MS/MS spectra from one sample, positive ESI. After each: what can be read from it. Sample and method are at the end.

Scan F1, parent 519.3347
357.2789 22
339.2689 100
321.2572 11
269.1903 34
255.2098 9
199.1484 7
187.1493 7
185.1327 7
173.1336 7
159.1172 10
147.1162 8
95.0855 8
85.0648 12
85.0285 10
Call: Small ions: 159.1172 C12H15+, 95.0855 C7H11+, 85.0648 C5H9O+, 85.0285 C4H5O2+. No confident formula. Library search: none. Observed at 4.0 min.

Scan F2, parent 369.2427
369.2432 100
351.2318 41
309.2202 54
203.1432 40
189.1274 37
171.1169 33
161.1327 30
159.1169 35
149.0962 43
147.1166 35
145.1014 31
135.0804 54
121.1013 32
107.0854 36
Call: Best ion formula, uncertain: C24H33O3+. May be an in-source fragment. Observed at 4.4 min.
Assigned peaks: m/z 369.2432 C24H33O3+ (precursor); m/z 351.2318 C24H31O2+ (H2O lost); m/z 203.1432 C14H19O+; m/z 189.1274 C13H17O+; m/z 171.1169 C13H15+; m/z 161.1327 C12H17+; m/z 159.1169 C12H15+; m/z 149.0962 C10H13O+; m/z 147.1166 C11H15+; m/z 145.1014 C11H13+; m/z 135.0804 C9H11O+; m/z 107.0854 C8H11+

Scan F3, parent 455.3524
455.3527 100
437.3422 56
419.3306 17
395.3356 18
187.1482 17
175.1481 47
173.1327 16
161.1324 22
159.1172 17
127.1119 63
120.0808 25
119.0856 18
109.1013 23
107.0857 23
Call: Precursor loses H2O to 437.3422, 2 H2O to 419.3306. Small ions: 173.1327 C13H17+, 161.1324 C12H17+, 159.1172 C12H15+, 127.1119 C8H15O+, 120.0808 C8H10N+, 119.0856 C9H11+, 109.1013 C8H13+, 107.0857 C8H11+. No confident formula. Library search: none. Observed at 3.0 min.

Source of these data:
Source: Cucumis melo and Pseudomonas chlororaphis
Mass spectrometer: Q Exactive
Preparation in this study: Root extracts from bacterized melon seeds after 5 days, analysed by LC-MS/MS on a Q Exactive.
Material: seed root
Setting: root position: inicio
Time: 5 days
Strain: 3610
Data set: Bacterized roots 3
